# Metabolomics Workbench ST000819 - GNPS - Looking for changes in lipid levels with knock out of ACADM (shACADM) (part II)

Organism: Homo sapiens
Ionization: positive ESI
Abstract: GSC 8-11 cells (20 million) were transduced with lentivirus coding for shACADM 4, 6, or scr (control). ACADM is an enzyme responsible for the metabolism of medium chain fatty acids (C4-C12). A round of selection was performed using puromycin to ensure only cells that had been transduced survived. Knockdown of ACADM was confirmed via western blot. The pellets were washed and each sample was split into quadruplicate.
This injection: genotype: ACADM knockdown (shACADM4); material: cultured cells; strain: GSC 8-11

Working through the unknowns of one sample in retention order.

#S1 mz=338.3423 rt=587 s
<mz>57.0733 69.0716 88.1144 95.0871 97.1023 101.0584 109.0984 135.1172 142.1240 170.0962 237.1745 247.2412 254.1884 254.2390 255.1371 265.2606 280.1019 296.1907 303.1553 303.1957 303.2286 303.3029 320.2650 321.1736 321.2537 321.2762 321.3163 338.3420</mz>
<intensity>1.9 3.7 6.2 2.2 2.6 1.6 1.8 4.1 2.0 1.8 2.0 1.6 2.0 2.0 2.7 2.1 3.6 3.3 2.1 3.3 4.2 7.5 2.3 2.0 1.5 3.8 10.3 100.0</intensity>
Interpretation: Composition C22H44NO+; not identified further.

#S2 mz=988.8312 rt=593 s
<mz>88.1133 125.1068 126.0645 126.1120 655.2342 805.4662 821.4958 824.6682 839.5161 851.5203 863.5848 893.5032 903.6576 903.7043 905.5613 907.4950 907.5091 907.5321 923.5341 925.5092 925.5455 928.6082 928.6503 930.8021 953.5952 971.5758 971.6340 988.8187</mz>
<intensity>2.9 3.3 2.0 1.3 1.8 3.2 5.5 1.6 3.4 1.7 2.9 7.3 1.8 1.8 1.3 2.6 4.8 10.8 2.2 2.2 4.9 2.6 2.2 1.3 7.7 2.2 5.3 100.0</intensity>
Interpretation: Best ion formula, uncertain: C64H110NO6+.

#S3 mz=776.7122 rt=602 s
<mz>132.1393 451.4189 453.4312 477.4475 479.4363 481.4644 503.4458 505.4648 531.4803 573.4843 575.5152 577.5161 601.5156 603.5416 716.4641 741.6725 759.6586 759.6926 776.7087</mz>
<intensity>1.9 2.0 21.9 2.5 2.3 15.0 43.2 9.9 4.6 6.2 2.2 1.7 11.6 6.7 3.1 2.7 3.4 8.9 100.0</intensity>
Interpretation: Best ion formula, uncertain: C49H94NO5+.
Peaks:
- m/z 453.4312 C29H57O3+
- m/z 481.4644 C31H61O3+
- m/z 503.4458 C33H59O3+
- m/z 531.4803 C35H63O3+
- m/z 577.5161 C37H69O4+ (C12H25NO lost)
- m/z 741.6725 C49H89O4+ (H2O + NH3 lost)
- m/z 776.7087 C49H94NO5+ precursor
